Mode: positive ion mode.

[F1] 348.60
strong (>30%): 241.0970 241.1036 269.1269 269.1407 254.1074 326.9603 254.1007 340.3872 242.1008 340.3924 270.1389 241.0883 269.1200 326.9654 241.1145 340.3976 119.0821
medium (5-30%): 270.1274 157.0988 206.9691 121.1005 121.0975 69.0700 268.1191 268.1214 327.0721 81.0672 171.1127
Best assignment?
Small ions: 121.0975 C4H13N2O2+, 119.0821 C4H11N2O2+, 69.0700 C5H9+. No confident formula. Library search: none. Eluted at 31.6 min.

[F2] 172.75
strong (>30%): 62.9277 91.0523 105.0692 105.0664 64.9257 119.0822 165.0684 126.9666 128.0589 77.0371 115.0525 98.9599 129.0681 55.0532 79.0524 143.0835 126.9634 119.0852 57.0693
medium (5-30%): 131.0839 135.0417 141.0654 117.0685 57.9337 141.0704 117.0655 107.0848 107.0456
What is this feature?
No confident formula. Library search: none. Eluted at 31.6 min.

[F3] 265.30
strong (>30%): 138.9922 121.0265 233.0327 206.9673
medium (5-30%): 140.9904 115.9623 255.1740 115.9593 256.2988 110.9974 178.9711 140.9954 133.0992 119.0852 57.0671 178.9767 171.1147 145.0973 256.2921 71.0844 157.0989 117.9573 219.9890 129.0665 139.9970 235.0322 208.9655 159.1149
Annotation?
No confident formula. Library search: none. Eluted at 31.6 min.

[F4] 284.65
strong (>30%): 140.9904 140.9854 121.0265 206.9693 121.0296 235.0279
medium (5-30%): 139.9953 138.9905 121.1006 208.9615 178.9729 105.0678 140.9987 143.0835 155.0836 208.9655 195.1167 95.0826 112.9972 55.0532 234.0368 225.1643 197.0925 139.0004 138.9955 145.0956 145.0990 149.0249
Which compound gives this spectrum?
Reads as inorganic or metal-containing ion. This scan alone may not settle the call. (p = 0.78). Eluted at 31.6 min.

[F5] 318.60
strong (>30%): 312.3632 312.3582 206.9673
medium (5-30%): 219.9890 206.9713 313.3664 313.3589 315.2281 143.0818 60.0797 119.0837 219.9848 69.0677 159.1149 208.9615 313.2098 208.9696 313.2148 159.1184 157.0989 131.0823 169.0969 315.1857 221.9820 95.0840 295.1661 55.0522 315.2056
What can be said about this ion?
No confident formula. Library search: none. Eluted at 31.6 min.

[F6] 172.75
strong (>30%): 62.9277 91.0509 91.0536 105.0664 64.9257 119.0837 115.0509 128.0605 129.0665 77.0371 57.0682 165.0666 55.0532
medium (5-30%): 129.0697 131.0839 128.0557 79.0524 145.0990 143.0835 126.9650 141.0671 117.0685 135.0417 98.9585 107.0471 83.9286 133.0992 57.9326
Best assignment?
No confident formula. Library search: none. Eluted at 31.6 min.

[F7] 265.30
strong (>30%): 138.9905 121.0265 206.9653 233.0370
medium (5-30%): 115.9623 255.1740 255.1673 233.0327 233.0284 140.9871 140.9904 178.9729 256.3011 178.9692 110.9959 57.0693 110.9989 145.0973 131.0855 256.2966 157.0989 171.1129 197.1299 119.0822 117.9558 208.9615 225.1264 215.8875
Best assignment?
No confident formula. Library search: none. Eluted at 31.7 min.

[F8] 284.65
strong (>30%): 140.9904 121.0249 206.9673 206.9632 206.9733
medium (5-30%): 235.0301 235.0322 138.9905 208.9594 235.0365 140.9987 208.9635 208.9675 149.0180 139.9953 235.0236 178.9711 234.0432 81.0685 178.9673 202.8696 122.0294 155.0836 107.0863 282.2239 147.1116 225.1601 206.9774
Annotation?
Reads as inorganic or metal-containing ion. This scan alone may not settle the call. (p = 0.78). Eluted at 31.7 min.

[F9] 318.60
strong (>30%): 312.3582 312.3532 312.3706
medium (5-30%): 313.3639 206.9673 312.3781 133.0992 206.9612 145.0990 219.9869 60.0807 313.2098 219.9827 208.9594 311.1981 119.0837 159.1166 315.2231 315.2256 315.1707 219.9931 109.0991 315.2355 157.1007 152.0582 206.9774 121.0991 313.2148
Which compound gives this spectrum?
Small ions: 60.0807 C3H10N+. No confident formula. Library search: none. Eluted at 31.7 min.

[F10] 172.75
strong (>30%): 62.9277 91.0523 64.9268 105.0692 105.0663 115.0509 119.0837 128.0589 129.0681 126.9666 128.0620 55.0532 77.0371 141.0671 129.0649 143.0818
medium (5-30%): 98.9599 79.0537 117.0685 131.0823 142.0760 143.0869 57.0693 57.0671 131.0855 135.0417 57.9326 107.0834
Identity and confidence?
No confident formula. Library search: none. Eluted at 31.7 min.

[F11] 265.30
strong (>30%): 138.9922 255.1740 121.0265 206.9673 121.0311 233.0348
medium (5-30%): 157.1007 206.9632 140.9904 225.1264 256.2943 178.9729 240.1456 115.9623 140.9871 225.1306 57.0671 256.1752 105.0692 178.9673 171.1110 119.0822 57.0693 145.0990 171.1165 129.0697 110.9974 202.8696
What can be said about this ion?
No confident formula. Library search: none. Eluted at 31.7 min.

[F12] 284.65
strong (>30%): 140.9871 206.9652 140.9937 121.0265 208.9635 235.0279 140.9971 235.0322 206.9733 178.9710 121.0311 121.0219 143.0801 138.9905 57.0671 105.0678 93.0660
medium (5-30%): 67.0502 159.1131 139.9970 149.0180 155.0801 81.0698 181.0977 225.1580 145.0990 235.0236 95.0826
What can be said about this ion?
Reads as inorganic or metal-containing ion. This scan alone may not settle the call. (p = 0.78). Eluted at 31.7 min.

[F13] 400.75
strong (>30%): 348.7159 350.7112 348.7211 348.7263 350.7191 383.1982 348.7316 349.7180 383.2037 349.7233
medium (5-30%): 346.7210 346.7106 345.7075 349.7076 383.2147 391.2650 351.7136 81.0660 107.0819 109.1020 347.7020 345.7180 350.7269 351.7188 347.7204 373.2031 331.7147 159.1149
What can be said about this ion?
Reads as inorganic or metal-containing ion. (p = 0.65). Eluted at 31.7 min.

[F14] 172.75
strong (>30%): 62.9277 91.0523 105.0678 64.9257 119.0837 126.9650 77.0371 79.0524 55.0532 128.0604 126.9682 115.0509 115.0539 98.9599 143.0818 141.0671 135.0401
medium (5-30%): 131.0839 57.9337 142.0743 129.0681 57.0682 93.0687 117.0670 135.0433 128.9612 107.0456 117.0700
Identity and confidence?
No confident formula. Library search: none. Eluted at 31.7 min.

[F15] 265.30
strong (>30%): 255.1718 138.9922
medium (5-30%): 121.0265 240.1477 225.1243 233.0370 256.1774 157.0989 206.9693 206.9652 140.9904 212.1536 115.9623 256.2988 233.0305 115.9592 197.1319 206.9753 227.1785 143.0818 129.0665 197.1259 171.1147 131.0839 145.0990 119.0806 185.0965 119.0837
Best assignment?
No confident formula. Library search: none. Eluted at 31.7 min.

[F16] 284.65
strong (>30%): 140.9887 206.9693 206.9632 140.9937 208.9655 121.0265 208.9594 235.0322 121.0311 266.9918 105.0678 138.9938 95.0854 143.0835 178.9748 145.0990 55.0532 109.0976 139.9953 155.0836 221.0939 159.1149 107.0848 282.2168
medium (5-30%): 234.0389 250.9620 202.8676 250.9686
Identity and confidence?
Reads as inorganic or metal-containing ion. This scan alone may not settle the call. (p = 0.78). Eluted at 31.7 min.

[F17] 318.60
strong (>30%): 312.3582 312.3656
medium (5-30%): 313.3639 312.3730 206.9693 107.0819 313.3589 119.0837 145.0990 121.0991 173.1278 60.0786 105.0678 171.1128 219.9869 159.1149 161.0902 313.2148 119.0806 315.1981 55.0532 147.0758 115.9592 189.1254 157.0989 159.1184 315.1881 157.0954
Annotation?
Small ions: 107.0819 C3H11N2O2+. No confident formula. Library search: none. Eluted at 31.7 min.

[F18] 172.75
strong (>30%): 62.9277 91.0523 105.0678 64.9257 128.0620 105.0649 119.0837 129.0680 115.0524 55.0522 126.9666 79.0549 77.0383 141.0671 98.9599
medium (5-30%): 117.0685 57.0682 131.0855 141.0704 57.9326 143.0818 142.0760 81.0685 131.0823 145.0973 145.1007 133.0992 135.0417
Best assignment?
No confident formula. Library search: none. Eluted at 31.7 min.

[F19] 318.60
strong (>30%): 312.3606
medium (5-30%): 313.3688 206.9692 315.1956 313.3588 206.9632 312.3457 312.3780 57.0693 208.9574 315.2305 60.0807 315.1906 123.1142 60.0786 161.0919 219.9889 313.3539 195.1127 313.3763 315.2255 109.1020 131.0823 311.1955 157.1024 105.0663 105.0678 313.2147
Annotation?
Small ions: 105.0663 C3H9N2O2+, 60.0807 C3H10N+. No confident formula. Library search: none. Eluted at 31.7 min.

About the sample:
Study organism: Water
Preparation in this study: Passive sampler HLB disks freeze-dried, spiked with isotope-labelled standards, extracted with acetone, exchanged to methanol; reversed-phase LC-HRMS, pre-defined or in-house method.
Method: in-house method, reversed-phase LC-HRMS
Material: river water passive sampler extract
Keywords: Network
